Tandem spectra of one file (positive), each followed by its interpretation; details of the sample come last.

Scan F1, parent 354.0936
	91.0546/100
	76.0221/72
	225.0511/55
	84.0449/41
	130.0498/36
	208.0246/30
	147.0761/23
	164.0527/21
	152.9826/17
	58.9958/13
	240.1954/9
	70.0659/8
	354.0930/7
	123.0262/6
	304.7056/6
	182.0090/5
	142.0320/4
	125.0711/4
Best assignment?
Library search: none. Ranked ion formulas (unconfirmed): C15H20N3O3S2+ (91% of fragment height). Losses from the precursor: C5H7NO3 to 225.0511. Low-mass fragments fit 147.0761 C5H11N2O3+, 130.0498 C5H8NO3+, 91.0546 C7H7+, 84.0449 C4H6NO+, 70.0659 C4H8N+. Possible markers: 91.0546 (benzyl or tropylium), 84.0449 (glutamate or glutamine fragment). Energy setting: 27.5.

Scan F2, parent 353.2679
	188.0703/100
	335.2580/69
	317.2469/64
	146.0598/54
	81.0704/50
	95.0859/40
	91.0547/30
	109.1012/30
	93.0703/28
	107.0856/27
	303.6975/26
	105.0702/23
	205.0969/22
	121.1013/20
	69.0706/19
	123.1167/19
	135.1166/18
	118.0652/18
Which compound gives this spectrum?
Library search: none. Formula: undetermined. Losses from the precursor: H2O to 335.2580, 2 H2O to 317.2469. Low-mass fragments fit 121.1013 C9H13+, 109.1012 C8H13+, 107.0856 C8H11+, 105.0702 C8H9+, 95.0859 C7H11+, 93.0703 C7H9+, 91.0547 C7H7+, 81.0704 C6H9+. Possible markers: 91.0547 (benzyl or tropylium). Energy setting: 27.5.

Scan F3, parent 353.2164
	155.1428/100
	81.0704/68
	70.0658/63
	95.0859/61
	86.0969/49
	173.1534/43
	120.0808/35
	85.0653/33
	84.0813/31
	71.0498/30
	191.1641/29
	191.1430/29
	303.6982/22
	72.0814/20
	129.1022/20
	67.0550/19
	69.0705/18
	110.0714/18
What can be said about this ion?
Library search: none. Formula: undetermined. Losses from the precursor: C6H10O5 to 191.1641, C6H12O6 to 173.1534. Low-mass fragments fit 120.0808 C8H10N+, 95.0859 C7H11+, 86.0969 C5H12N+, 85.0653 C5H9O+, 84.0813 C5H10N+, 81.0704 C6H9+, 71.0498 C4H7O+, 70.0658 C4H8N+. Possible markers: 120.0808 (phenylalanine immonium), 86.0969 (leucine or isoleucine immonium), 84.0813 (lysine or pipecolate immonium). Energy setting: 27.5.

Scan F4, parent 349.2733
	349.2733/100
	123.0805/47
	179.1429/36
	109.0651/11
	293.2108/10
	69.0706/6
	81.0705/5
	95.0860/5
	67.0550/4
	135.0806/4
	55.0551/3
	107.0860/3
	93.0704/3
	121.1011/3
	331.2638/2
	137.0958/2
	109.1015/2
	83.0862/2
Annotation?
[M+H]+ of C22H36O3; a weak lead is 12,15-Epoxy-13,14-dimethyleicosa-10,12,14-trienoic acid, CCCCCc1oc(C=CCCCCCCCCC(=O)O)c(C)c1C or something close to it. Likely class: Fatty Acyls. Energy setting: 27.5.
Ranked candidates for C22H36O3 [M+H]+: 54% 12,15-Epoxy-13,14-dimethyleicosa-10,12,14-trienoic acid, CCCCCc1oc(C=CCCCCCCCCC(=O)O)c(C)c1C; 46% none of these

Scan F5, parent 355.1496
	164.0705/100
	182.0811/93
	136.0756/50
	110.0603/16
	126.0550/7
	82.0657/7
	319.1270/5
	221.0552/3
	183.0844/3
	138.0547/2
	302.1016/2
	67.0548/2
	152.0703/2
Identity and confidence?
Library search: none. Ranked ion formulas (unconfirmed): C16H23N2O7+ (89% of fragment height). If right, neutral C16H22N2O7, [M+H]+. Low-mass fragments fit 110.0603 C6H8NO+, 82.0657 C5H8N+. Energy setting: 27.5.

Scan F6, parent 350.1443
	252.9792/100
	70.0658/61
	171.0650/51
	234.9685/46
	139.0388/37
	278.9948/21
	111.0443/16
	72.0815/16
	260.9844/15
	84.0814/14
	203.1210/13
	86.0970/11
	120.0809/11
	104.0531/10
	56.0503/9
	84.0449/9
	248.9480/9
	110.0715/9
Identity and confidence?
Fragment formulas: 171.0650 C8H11O4+, 139.0388 C7H7O3+, 111.0443 C6H7O2+. Composition C14H24NO9+; not identified further. Energy setting: 27.5.

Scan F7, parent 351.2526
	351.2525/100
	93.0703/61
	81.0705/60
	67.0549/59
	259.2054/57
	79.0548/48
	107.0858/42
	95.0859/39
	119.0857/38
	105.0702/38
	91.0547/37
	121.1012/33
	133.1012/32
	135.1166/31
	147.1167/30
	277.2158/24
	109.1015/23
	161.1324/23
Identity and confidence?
Ion C21H35O4+, likely [M+H]+ of C21H34O4; structure open. Energy setting: 27.5.

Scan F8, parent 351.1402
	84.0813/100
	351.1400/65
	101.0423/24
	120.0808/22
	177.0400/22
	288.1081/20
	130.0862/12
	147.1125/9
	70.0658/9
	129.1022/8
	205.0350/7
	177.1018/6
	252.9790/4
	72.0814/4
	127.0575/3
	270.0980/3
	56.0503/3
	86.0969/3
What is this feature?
Fragments: 101.0423 C5H9S+, 84.0813 C5H10N+. Ion C14H27N2O4S2+, likely [M+H]+ of C14H26N2O4S2; structure open. Energy setting: 27.5.

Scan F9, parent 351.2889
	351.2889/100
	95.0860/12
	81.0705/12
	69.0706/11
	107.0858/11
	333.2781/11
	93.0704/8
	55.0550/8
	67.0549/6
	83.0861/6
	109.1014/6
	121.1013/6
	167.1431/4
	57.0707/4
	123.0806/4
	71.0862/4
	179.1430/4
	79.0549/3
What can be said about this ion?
[M+H]+ of C22H38O3; a weak lead is 3,4-Dimethyl-5-pentyl-2-furanundecanoic acid, CCCCCc1oc(CCCCCCCCCCC(=O)O)c(C)c1C or something close to it. Energy setting: 27.5.
Ranked candidates for C22H38O3 [M+H]+: 63% 3,4-Dimethyl-5-pentyl-2-furanundecanoic acid, CCCCCc1oc(CCCCCCCCCCC(=O)O)c(C)c1C; 37% none of these

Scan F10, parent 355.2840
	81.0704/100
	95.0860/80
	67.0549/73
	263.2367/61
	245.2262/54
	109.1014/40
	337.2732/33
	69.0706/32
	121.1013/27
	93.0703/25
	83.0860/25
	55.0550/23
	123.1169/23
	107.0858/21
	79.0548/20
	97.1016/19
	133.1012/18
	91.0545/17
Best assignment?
Fragments: 95.0860 C7H11+, 81.0704 C6H9+. Ion C21H39O4+, likely [M+H]+ of C21H38O4; structure open. Energy setting: 27.5.

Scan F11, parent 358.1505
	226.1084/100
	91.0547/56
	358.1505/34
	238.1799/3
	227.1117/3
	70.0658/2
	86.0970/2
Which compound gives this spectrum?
Tentatively N6-Benzyladenosine, OCC1OC(n2cnc3c(NCc4ccccc4)ncnc32)C(O)C1O (C17H19N5O4, [M+H]+). Energy setting: 27.5.
Ranked candidates for C17H19N5O4 [M+H]+: 59% N6-Benzyladenosine, OCC1OC(n2cnc3c(NCc4ccccc4)ncnc32)C(O)C1O; 41% none of these

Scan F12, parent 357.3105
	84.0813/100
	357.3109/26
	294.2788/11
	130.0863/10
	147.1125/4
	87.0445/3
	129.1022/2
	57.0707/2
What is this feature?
Ion C20H41N2O3+, likely [M+H]+ of C20H40N2O3; structure open. Energy setting: 27.5.
Ranked candidates for C20H40N2O3 [M+H]+: 13% N6-myristoyl lysine, CCCCCCCCCCCCCC(=O)NCCCCC(N)C(=O)O; 13% Lys-C14:0, CCCCCCCCCCCCCC(=O)NC(CCCCN)C(=O)O; 74% none of these

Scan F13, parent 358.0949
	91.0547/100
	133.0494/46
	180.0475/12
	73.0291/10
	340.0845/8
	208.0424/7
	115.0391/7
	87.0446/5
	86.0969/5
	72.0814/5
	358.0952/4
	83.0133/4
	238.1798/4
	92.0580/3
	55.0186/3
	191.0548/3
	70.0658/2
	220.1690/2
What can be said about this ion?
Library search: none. Ranked ion formulas (unconfirmed): C15H20NO7S+ (88% of fragment height). If right, neutral C15H19NO7S, [M+H]+. Low-mass fragments fit 115.0391 C5H7O3+, 91.0547 C7H7+, 73.0291 C3H5O2+. Possible markers: 91.0547 (benzyl or tropylium). Energy setting: 27.5.

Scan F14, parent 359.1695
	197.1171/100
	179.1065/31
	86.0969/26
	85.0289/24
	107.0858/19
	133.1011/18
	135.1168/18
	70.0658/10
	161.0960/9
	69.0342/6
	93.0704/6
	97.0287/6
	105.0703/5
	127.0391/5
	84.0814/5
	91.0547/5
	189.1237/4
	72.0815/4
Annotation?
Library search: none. Formula: undetermined. Losses from the precursor: C6H10O5 to 197.1171, C6H12O6 to 179.1065. Low-mass fragments fit 135.1168 C10H15+, 133.1011 C10H13+, 107.0858 C8H11+, 93.0704 C7H9+, 86.0969 C5H12N+, 85.0289 C4H5O2+, 70.0658 C4H8N+, 69.0342 C4H5O+. Possible markers: 86.0969 (leucine or isoleucine immonium). Energy setting: 27.5.

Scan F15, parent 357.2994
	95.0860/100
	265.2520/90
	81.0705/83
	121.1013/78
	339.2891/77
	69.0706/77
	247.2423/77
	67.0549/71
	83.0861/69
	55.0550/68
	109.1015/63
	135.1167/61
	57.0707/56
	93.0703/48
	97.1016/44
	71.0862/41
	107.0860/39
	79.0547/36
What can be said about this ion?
Fragment formulas: 265.2520 C18H33O+, 121.1013 C9H13+, 95.0860 C7H11+, 81.0705 C6H9+. A weak lead: MG 18:1, C21H40O4, [M+H]+. Energy setting: 27.5.

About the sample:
Source given for the study: Carica papaya
MS platform: Q Exactive
Study: Reference metabolome of Carica papaya, several tissues, redundant spectra removed
